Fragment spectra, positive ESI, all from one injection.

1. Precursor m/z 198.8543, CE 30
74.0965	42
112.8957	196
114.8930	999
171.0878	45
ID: Likely inorganic or metal-containing ion.

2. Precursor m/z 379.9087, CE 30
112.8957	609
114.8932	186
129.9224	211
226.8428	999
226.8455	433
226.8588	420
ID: Likely inorganic or metal-containing ion.

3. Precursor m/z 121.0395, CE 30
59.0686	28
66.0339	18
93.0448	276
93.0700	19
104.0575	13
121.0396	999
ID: C6H5N2O+; most likely C6H4N2O as [M+H]+. No structure assigned.
Fragment ions: 121.0396 C6H5N2O+ (precursor); 93.0448 C5H5N2+ loss of CO; 66.0339 C4H4N+ loss of C2HNO

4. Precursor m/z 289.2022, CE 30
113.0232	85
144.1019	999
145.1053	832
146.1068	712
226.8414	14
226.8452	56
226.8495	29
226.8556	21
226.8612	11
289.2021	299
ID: Possibly a dimer of the ion at 145.1053. No formula scored well. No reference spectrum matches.

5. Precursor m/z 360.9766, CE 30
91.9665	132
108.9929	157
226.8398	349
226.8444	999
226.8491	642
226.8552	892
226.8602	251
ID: Likely inorganic or metal-containing ion.

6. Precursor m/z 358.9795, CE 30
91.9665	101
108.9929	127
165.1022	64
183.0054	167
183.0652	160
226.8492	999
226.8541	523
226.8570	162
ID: Likely inorganic or metal-containing ion.

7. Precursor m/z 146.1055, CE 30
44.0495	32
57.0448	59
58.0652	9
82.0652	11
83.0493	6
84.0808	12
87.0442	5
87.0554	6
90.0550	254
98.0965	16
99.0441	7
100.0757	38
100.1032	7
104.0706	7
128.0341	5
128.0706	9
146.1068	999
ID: By mass alone: 100.0757 C5H10NO+, 98.0965 C6H12N+, 90.0550 C3H8NO2+, 57.0448 C2H5N2+. No formula scored well. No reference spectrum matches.

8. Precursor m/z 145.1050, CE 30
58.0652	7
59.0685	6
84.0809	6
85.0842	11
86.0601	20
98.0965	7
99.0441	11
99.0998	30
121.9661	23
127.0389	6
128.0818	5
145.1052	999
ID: The ion is C7H14NO2+. The selected precursor is its M+1 isotope peak.

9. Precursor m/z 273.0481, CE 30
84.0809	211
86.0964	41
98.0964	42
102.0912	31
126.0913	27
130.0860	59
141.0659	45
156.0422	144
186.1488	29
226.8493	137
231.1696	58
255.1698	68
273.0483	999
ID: No formula scored well. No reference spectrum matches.

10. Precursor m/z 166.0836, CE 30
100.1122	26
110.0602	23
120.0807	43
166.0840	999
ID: The ion is C7H13NNaO2+. Another ion of the same compound would help confirm this.

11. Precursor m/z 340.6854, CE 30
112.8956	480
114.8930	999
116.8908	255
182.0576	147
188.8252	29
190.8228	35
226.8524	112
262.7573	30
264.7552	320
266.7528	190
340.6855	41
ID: Likely inorganic or metal-containing ion.

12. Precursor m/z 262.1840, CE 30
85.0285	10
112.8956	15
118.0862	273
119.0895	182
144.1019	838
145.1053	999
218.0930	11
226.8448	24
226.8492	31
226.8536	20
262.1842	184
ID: By mass alone: 144.1019 C7H14NO2+, 118.0862 C5H12NO2+. No formula scored well. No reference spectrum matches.

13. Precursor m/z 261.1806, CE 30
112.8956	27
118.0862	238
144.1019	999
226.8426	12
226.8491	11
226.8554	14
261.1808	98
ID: Tentative formulas, best first: C12H25N2O4+, score 0.74. Assuming C12H25N2O4+: peaks explained: 144.1019 C7H14NO2+, 118.0862 C5H12NO2+. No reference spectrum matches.

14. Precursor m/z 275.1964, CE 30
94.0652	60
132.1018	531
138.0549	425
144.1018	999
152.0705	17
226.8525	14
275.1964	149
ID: Tentative composition C13H27N2O4+. Likely class: Carboxylic acids and derivatives.
Fragment ions: 275.1964 C13H27N2O4+ (precursor); 144.1018 C7H14NO2+; 138.0549 C7H8NO2+; 132.1018 C6H14NO2+; 94.0652 C6H8N+

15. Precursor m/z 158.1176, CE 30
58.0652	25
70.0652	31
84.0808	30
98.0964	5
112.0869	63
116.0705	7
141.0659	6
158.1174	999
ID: C8H16NO2+; most likely C8H15NO2 as [M+H]+. No structure assigned.
Fragment ions: 158.1174 C8H16NO2+ (precursor); 116.0705 C5H10NO2+ loss of C3H6; 98.0964 C6H12N+ loss of C2H4O2; 84.0808 C5H10N+ loss of C3H6O2; 70.0652 C4H8N+ loss of C4H8O2; 58.0652 C3H8N+

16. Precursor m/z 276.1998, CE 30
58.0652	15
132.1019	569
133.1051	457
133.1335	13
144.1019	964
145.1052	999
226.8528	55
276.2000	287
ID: By mass alone: 144.1019 C7H14NO2+, 132.1019 C6H14NO2+. No formula scored well. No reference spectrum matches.

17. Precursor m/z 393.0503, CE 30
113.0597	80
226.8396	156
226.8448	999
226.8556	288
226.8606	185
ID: Likely inorganic or metal-containing ion.

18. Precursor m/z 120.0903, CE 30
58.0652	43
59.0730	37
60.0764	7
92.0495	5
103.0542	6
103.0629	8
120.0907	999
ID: Mass differences fit NH3 to 103.0629. By mass alone: 58.0652 C3H8N+. No formula scored well. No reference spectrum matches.

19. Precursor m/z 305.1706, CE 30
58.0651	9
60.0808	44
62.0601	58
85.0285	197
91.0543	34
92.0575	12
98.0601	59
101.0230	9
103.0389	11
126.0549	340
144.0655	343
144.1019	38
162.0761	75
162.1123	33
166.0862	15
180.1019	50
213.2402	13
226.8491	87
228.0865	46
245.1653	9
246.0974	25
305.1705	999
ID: C13H25N2O6+; most likely C13H24N2O6 as [M+H]+. No structure assigned. Likely class: Fatty Acyls.
Candidates for C13H24N2O6 [M+H]+, with the chance of each: C[N+](C)(C)CC(CC(=O)[O-])OC(=O)CCC(=O)NCCO (in silico) (0.16); something else (0.84)
Fragment ions: 305.1705 C13H25N2O6+ (precursor); 246.0974 C10H16NO6+ loss of C3H9N; 228.0865 C10H14NO5+ loss of C3H11NO; 180.1019 C10H14NO2+; 166.0862 C9H12NO2+; 162.1123 C7H16NO3+; 162.0761 C6H12NO4+; 144.1019 C7H14NO2+; 144.0655 C6H10NO3+; 126.0549 C6H8NO2+; 98.0601 C5H8NO+; 91.0543 C7H7+; 85.0285 C4H5O2+; 62.0601 C2H8NO+; 60.0808 C3H10N+
